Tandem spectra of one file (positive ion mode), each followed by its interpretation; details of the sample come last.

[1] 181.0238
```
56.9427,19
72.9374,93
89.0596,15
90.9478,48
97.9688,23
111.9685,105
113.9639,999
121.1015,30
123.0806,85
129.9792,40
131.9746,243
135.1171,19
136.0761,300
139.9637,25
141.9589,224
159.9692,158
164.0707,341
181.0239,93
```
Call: Reads as inorganic or metal-containing ion. RT 176 s.

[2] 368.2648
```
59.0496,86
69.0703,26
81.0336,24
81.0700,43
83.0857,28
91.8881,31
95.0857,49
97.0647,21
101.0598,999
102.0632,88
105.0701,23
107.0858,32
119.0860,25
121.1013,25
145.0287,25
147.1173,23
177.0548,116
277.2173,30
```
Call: C17H38NO7+; most likely C17H34O7 as [M+NH4]+. No structure assigned. RT 226 s.
Peak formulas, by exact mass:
- 59.0496 C3H7O+
- 81.0700 C6H9+
- 95.0857 C7H11+
- 101.0598 C5H9O2+
Ranked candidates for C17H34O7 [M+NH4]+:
- CC(=O)OCC(C)OCC(C)OCC(C)OCC(C)OCC(C)O (in silico) (0.08)
- CC(=O)OCCCOCCCOCCCOCCCOCCCO (in silico) (0.05)
- CC(=O)OC(C)COC(C)COC(C)COC(C)COC(C)CO (in silico) (0.03)
- other (0.84)

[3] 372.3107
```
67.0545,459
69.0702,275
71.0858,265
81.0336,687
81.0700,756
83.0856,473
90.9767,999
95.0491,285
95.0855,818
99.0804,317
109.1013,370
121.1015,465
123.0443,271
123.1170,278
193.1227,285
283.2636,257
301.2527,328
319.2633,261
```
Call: C21H42NO4+; most likely C21H38O4 as [M+NH4]+. No structure assigned. RT 322 s.
Peak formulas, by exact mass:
- 67.0545 C5H7+
- 69.0702 C5H9+
- 71.0858 C5H11+
- 81.0336 C5H5O+
- 81.0700 C6H9+
- 83.0856 C6H11+
- 95.0491 C6H7O+
- 95.0855 C7H11+
- 99.0804 C6H11O+
- 109.1013 C8H13+
- 121.1015 C9H13+
- 123.0443 C7H7O2+
- 123.1170 C9H15+
- 193.1227 C12H17O2+
- 283.2636 C18H35O2+
- 301.2527 C21H33O+
- 319.2633 C21H35O2+

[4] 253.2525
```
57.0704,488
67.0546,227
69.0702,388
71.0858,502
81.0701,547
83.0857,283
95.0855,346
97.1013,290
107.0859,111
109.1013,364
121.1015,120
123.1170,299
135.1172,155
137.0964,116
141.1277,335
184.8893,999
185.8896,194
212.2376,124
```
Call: Best ion formula, uncertain: C17H33O+. RT 368 s.
Peak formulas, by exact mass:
- 57.0704 C4H9+
- 67.0546 C5H7+
- 69.0702 C5H9+
- 71.0858 C5H11+
- 81.0701 C6H9+
- 83.0857 C6H11+
- 95.0855 C7H11+
- 97.1013 C7H13+
- 107.0859 C8H11+
- 109.1013 C8H13+
- 121.1015 C9H13+
- 123.1170 C9H15+
- 135.1172 C10H15+
- 141.1277 C9H17O+

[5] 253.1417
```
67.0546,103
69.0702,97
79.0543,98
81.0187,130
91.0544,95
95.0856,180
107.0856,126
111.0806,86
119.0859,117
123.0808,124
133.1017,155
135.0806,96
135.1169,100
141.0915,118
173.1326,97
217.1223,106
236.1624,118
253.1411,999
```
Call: Best ion formula, uncertain: C12H22NaO4+. A better scan would help confirm this. RT 234 s.
Peak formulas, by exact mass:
- 67.0546 C5H7+
- 69.0702 C5H9+
- 79.0543 C6H7+
- 81.0187 CH5O4+
- 91.0544 C7H7+
- 95.0856 C7H11+
- 107.0856 C8H11+
- 111.0806 C7H11O+
- 119.0859 C9H11+
- 123.0808 C8H11O+
- 133.1017 C10H13+
- 135.0806 C9H11O+
- 135.1169 C10H15+
- 141.0915 C8H13O2+
- 253.1411 C12H22NaO4+ (precursor)

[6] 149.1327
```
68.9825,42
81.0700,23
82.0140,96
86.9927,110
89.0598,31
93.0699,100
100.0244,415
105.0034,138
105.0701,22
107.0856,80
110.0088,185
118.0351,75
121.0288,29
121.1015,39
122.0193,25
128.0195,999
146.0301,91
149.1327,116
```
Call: The ion is C11H17+. May be an in-source fragment. Much of the strong signal is not assigned to this ion. RT 237 s.

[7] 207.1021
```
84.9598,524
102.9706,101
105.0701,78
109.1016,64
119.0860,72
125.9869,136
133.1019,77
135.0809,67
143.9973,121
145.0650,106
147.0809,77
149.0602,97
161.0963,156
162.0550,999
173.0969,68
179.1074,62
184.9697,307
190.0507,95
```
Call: Best ion formula, uncertain: C12H15O3+. A better scan would help confirm this. Much of the strong signal is not assigned to this ion. RT 132 s.

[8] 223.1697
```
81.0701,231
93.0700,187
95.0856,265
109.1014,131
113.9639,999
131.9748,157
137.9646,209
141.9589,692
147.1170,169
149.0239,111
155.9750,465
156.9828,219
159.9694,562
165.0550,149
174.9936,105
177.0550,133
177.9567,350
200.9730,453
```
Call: Best ion formula, uncertain: C14H23O2+. Much of the strong signal is not assigned to this ion. RT 242 s.

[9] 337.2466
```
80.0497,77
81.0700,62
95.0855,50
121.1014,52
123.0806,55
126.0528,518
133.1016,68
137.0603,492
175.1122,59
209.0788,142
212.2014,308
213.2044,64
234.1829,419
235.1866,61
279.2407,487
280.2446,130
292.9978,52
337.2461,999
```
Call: [M+Na]+ of C17H34N2O3; best candidate, uncertain: 2-[3-(decanoylamino)propyl-dimethylazaniumyl]acetate, CCCCCCCCCC(=O)NCCC[N+](C)(C)CC(=O)[O-]. RT 224 s.
Peak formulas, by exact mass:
- 80.0497 C5H6N+
- 81.0700 C6H9+
- 95.0855 C7H11+
- 121.1014 C9H13+
- 123.0806 C8H11O+
- 126.0528 C4H9NNaO2+
- 133.1016 C10H13+
- 137.0603 C8H9O2+
- 175.1122 C12H15O+
- 212.2014 C13H26NO+
- 234.1829 C13H25NNaO+
- 279.2407 C15H32N2NaO+
- 337.2461 C17H34N2NaO3+ (precursor)
Ranked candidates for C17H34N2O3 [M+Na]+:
- 2-[3-(decanoylamino)propyl-dimethylazaniumyl]acetate, CCCCCCCCCC(=O)NCCC[N+](C)(C)CC(=O)[O-] (0.67)
- other (0.33)

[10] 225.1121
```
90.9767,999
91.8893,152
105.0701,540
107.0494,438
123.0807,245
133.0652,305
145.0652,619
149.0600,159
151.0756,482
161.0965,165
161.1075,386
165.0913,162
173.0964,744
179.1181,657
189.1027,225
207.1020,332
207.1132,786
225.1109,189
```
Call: C12H17O4+; most likely C12H16O4 as [M+H]+. No structure assigned. RT 129 s.

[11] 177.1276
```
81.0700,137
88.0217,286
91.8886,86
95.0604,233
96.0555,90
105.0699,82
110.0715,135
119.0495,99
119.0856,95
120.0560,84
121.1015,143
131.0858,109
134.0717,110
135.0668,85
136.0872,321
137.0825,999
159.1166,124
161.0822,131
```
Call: Best ion formula, uncertain: C12H17O+. Much of the strong signal is not assigned to this ion. RT 404 s.

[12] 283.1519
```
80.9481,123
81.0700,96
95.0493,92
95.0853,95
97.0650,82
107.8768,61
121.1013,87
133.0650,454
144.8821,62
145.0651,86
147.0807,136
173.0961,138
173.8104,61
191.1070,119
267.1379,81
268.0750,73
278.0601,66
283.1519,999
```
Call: Best ion formula, uncertain: C13H24NaO5+. Another ion of the same compound would help confirm this. RT 180 s.
Peak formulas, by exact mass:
- 81.0700 C6H9+
- 95.0493 C6H7O+
- 95.0853 C7H11+
- 97.0650 C6H9O+
- 121.1013 C9H13+
- 133.0650 C9H9O+
- 145.0651 C10H9O+
- 147.0807 C10H11O+
- 173.0961 C12H13O+
- 191.1070 C12H15O2+
- 283.1519 C13H24NaO5+ (precursor)

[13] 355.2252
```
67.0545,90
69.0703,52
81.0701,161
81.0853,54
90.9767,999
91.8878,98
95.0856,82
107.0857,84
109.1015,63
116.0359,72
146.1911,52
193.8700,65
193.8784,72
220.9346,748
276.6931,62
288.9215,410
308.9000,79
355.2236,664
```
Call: Low-mass fragments fit 109.1015 C8H13+, 107.0857 C8H11+, 95.0856 C7H11+, 81.0701 C6H9+, 69.0703 C5H9+, 67.0545 C5H7+. No formula scored well. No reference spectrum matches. RT 323 s.

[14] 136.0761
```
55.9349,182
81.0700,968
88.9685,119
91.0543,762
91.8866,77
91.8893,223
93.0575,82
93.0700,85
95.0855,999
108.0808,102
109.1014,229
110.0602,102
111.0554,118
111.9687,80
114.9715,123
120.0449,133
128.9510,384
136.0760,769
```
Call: The ion is C8H10NO+. RT 163 s.

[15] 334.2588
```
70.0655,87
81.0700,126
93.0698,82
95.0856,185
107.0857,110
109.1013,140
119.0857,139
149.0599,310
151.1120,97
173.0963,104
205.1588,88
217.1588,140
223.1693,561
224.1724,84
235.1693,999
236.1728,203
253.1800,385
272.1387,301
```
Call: C17H36NO5+; most likely C17H32O5 as [M+NH4]+. No structure assigned. RT 152 s.
Peak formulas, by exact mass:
- 81.0700 C6H9+
- 93.0698 C7H9+
- 95.0856 C7H11+
- 107.0857 C8H11+
- 109.1013 C8H13+
- 119.0857 C9H11+
- 149.0599 C9H9O2+
- 151.1120 C10H15O+
- 173.0963 C12H13O+
- 205.1588 C14H21O+
- 217.1588 C15H21O+
- 223.1693 C14H23O2+
- 235.1693 C15H23O2+
- 253.1800 C15H25O3+

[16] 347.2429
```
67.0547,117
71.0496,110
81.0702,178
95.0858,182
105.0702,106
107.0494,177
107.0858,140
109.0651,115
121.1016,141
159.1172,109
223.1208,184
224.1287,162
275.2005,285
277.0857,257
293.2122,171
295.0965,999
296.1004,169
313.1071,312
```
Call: C18H35O6+; most likely C18H34O6 as [M+H]+. No structure assigned. Much of the strong signal is not assigned to this ion. RT 198 s.

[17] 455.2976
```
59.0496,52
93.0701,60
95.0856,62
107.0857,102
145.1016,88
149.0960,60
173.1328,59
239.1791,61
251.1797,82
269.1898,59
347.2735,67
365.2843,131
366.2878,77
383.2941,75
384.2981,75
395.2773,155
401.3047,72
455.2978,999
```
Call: Precursor loses C2H4O2 to 395.2773. Ranked ion formulas (unconfirmed): C29H43O2S+ (76% of fragment height). If C29H43O2S+: fragments: 395.2773 C27H39S+, 383.2941 C26H39O2+, 365.2843 C26H37O+, 347.2735 C26H35+, 269.1898 C19H25O+, 251.1797 C19H23+, 239.1791 C18H23+, 173.1328 C13H17+, 149.0960 C10H13O+, 145.1016 C11H13+, 107.0857 C8H11+, 95.0856 C7H11+, 93.0701 C7H9+, 59.0496 C3H7O+. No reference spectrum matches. RT 233 s.

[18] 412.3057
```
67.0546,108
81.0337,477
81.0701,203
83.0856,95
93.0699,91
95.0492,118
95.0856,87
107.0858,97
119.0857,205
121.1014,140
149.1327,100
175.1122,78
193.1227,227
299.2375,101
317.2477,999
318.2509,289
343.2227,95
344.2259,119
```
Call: C23H42NO5+; most likely C23H38O5 as [M+NH4]+. No structure assigned. RT 341 s.
Peak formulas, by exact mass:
- 67.0546 C5H7+
- 81.0337 C5H5O+
- 81.0701 C6H9+
- 83.0856 C6H11+
- 93.0699 C7H9+
- 95.0492 C6H7O+
- 95.0856 C7H11+
- 107.0858 C8H11+
- 119.0857 C9H11+
- 121.1014 C9H13+
- 149.1327 C11H17+
- 175.1122 C12H15O+
- 193.1227 C12H17O2+
- 299.2375 C21H31O+
- 317.2477 C21H33O2+

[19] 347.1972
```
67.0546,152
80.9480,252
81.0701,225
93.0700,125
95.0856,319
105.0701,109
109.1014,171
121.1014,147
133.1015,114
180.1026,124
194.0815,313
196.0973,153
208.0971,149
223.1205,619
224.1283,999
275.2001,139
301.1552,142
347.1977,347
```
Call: Best ion formula, uncertain: C19H27N2O4+. A better scan would help confirm this. RT 227 s.
Peak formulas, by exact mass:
- 67.0546 C5H7+
- 81.0701 C6H9+
- 93.0700 C7H9+
- 95.0856 C7H11+
- 105.0701 C8H9+
- 109.1014 C8H13+
- 121.1014 C9H13+
- 133.1015 C10H13+
- 180.1026 C10H14NO2+
- 194.0815 C10H12NO3+
- 196.0973 C10H14NO3+
- 208.0971 C11H14NO3+
- 223.1205 C12H17NO3+•
- 224.1283 C12H18NO3+
- 275.2001 C18H27O2+
- 301.1552 C17H21N2O3+
- 347.1977 C19H27N2O4+ (precursor)

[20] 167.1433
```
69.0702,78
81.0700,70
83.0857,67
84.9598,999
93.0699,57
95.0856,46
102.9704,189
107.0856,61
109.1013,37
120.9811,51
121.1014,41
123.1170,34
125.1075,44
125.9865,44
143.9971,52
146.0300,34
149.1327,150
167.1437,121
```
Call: The ion is C11H19O+. Much of the strong signal is not assigned to this ion. RT 235 s.

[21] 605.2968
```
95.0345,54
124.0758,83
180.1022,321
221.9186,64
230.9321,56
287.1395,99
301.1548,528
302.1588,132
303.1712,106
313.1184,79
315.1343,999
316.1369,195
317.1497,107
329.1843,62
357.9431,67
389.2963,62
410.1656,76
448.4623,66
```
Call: C33H41N4O7+; most likely C33H40N4O7 as [M+H]+. No structure assigned. Class: Tetrapyrroles and derivatives. RT 210 s.
Peak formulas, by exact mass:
- 124.0758 C7H10NO+
- 180.1022 C10H14NO2+
- 287.1395 C16H19N2O3+
- 301.1548 C17H21N2O3+
- 303.1712 C17H23N2O3+
- 313.1184 C17H17N2O4+
- 315.1343 C17H19N2O4+
- 317.1497 C17H21N2O4+
- 389.2963 C27H37N2+

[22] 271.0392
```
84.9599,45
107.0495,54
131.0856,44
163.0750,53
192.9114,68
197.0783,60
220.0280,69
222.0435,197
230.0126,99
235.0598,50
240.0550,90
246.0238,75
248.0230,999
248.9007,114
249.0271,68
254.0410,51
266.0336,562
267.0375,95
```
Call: Reads as metal adduct ion. RT 147 s.

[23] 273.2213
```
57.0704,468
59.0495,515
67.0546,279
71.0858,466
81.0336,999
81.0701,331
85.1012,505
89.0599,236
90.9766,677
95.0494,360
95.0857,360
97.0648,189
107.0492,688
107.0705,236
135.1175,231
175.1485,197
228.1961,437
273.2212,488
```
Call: Low-mass fragments fit 135.1175 C10H15+, 107.0492 C7H7O+, 97.0648 C6H9O+, 95.0857 C7H11+, 95.0494 C6H7O+, 85.1012 C6H13+, 81.0701 C6H9+, 81.0336 C5H5O+, 71.0858 C5H11+, 67.0546 C5H7+, 59.0495 C3H7O+, 57.0704 C4H9+. No formula scored well. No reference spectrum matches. RT 368 s.

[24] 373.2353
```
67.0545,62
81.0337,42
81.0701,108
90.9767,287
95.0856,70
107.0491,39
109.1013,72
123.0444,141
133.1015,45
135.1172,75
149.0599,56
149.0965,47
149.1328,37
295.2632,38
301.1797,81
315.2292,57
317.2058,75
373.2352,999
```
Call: Best ion formula, uncertain: C21H34NaO4+. RT 320 s.
Peak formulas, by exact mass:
- 67.0545 C5H7+
- 81.0337 C5H5O+
- 81.0701 C6H9+
- 95.0856 C7H11+
- 107.0491 C7H7O+
- 109.1013 C8H13+
- 123.0444 C7H7O2+
- 133.1015 C10H13+
- 135.1172 C10H15+
- 149.0599 C9H9O2+
- 149.0965 C10H13O+
- 149.1328 C11H17+
- 315.2292 C19H32NaO2+
- 373.2352 C21H34NaO4+ (precursor)

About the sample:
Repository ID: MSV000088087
